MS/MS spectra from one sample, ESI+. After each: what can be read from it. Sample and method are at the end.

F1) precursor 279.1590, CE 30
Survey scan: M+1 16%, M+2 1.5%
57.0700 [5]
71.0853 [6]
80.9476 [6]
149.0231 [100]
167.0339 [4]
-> [M+H]+ of C16H22O4; best candidate, uncertain: MEHP, CCCCC(CC)COC(=O)c1ccccc1C(=O)O. Class: Benzene and substituted derivatives. tR 1.9 min.
Ranked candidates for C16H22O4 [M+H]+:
MEHP, CCCCC(CC)COC(=O)c1ccccc1C(=O)O (65%)
Octyl hydrogen phthalate, CCCCCCCCOC(=O)c1ccccc1C(=O)O (4%)
something else (31%)
Assigned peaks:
m/z 57.0700 C4H9+
m/z 71.0853 C5H11+
m/z 149.0231 C8H5O3+ (C8H18O lost)
m/z 167.0339 C8H7O4+ (C8H16 lost)

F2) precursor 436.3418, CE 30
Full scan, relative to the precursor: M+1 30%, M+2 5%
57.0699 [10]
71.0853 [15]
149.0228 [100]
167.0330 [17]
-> C26H46NO4+; most likely C26H42O4 as [M+NH4]+. No structure assigned. Class: Benzene and substituted derivatives. tR 1.7 min.
Ranked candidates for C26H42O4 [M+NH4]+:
Dinonyl phthalate, CCCCCCCCCOC(=O)c1ccccc1C(=O)OCCCCCCCCC (11%)
Octyl decyl phthalate, CCCCCCCCCCOC(=O)c1ccccc1C(=O)OCCCCCCCC (5%)
1-O-heptyl 2-O-undecyl benzene-1,2-dicarboxylate, CCCCCCCCCCCOC(=O)c1ccccc1C(=O)OCCCCCCC (4%)
bis(2-ethylheptyl) benzene-1,2-dicarboxylate, CCCCCC(CC)COC(=O)c1ccccc1C(=O)OCC(CC)CCCCC (3%)
something else (77%)
Assigned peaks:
m/z 57.0699 C4H9+
m/z 71.0853 C5H11+
m/z 149.0228 C8H5O3+
m/z 167.0330 C8H7O4+

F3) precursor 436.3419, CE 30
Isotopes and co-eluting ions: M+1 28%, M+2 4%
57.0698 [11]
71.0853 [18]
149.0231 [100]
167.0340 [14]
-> C26H46NO4+; most likely C26H42O4 as [M+NH4]+. No structure assigned. Class: Benzene and substituted derivatives. tR 1.8 min.
Ranked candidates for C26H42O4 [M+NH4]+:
Dinonyl phthalate, CCCCCCCCCOC(=O)c1ccccc1C(=O)OCCCCCCCCC (11%)
Octyl decyl phthalate, CCCCCCCCCCOC(=O)c1ccccc1C(=O)OCCCCCCCC (5%)
1-O-heptyl 2-O-undecyl benzene-1,2-dicarboxylate, CCCCCCCCCCCOC(=O)c1ccccc1C(=O)OCCCCCCC (4%)
bis(2-ethylheptyl) benzene-1,2-dicarboxylate, CCCCCC(CC)COC(=O)c1ccccc1C(=O)OCC(CC)CCCCC (3%)
something else (77%)
Assigned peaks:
m/z 57.0698 C4H9+
m/z 71.0853 C5H11+
m/z 149.0231 C8H5O3+
m/z 167.0340 C8H7O4+

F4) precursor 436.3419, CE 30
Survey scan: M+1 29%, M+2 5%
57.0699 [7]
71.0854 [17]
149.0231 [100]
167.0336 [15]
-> C26H46NO4+; most likely C26H42O4 as [M+NH4]+. No structure assigned. tR 2.0 min.
Ranked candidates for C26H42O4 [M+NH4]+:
Dinonyl phthalate, CCCCCCCCCOC(=O)c1ccccc1C(=O)OCCCCCCCCC (11%)
Octyl decyl phthalate, CCCCCCCCCCOC(=O)c1ccccc1C(=O)OCCCCCCCC (5%)
1-O-heptyl 2-O-undecyl benzene-1,2-dicarboxylate, CCCCCCCCCCCOC(=O)c1ccccc1C(=O)OCCCCCCC (4%)
bis(2-ethylheptyl) benzene-1,2-dicarboxylate, CCCCCC(CC)COC(=O)c1ccccc1C(=O)OCC(CC)CCCCC (3%)
something else (77%)
Assigned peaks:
m/z 57.0699 C4H9+
m/z 71.0854 C5H11+
m/z 149.0231 C8H5O3+
m/z 167.0336 C8H7O4+

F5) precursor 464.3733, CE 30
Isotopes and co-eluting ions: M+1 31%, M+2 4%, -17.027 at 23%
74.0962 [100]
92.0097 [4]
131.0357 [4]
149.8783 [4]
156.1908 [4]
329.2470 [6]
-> Tentative composition C28H50NO4+. A better scan would help confirm this. tR 1.7 min.
Assigned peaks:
m/z 74.0962 C4H12N+

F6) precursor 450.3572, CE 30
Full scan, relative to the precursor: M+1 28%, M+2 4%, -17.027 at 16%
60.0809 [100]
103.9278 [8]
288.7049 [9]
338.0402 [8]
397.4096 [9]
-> Tentative composition C27H48NO4+. tR 1.6 min.
Assigned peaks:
m/z 60.0809 C3H10N+

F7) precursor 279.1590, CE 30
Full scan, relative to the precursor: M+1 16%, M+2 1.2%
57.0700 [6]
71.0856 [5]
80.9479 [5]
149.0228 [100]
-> [M+H]+ of C16H22O4; best candidate, uncertain: MEHP, CCCCC(CC)COC(=O)c1ccccc1C(=O)O. Class: Benzene and substituted derivatives. tR 1.8 min.
Ranked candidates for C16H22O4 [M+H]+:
MEHP, CCCCC(CC)COC(=O)c1ccccc1C(=O)O (65%)
Octyl hydrogen phthalate, CCCCCCCCOC(=O)c1ccccc1C(=O)O (4%)
something else (31%)
Assigned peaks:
m/z 57.0700 C4H9+
m/z 71.0856 C5H11+
m/z 149.0228 C8H5O3+ (C8H18O lost)

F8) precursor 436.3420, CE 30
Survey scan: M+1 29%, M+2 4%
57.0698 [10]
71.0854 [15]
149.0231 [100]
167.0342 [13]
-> C26H46NO4+; most likely C26H42O4 as [M+NH4]+. No structure assigned. Class: Benzene and substituted derivatives. tR 1.9 min.
Ranked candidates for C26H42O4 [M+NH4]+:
Dinonyl phthalate, CCCCCCCCCOC(=O)c1ccccc1C(=O)OCCCCCCCCC (11%)
Octyl decyl phthalate, CCCCCCCCCCOC(=O)c1ccccc1C(=O)OCCCCCCCC (5%)
1-O-heptyl 2-O-undecyl benzene-1,2-dicarboxylate, CCCCCCCCCCCOC(=O)c1ccccc1C(=O)OCCCCCCC (4%)
bis(2-ethylheptyl) benzene-1,2-dicarboxylate, CCCCCC(CC)COC(=O)c1ccccc1C(=O)OCC(CC)CCCCC (3%)
something else (77%)
Assigned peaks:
m/z 57.0698 C4H9+
m/z 71.0854 C5H11+
m/z 149.0231 C8H5O3+
m/z 167.0342 C8H7O4+

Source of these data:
Organism or sample type: Mus musculus
MS platform: Thermo Q Exactive Orbitrap
Preparation in this study: Modified Folch extraction (methanol/chloroform/water 5:5:2) with internal standards; UHPLC on Accucore C30 column, Q Exactive Orbitrap, positive mode, full MS 200-2000 m/z with data-dependent MS2.
Sample: time: 96 h; treatment: even-chain fatty acid mix (FA 16:0, FA 16:1(9Z)); strain: 3T3-L1; material: differentiated adipocytes (cultured cells); genotype: wild type; dose: 100 uM
Title: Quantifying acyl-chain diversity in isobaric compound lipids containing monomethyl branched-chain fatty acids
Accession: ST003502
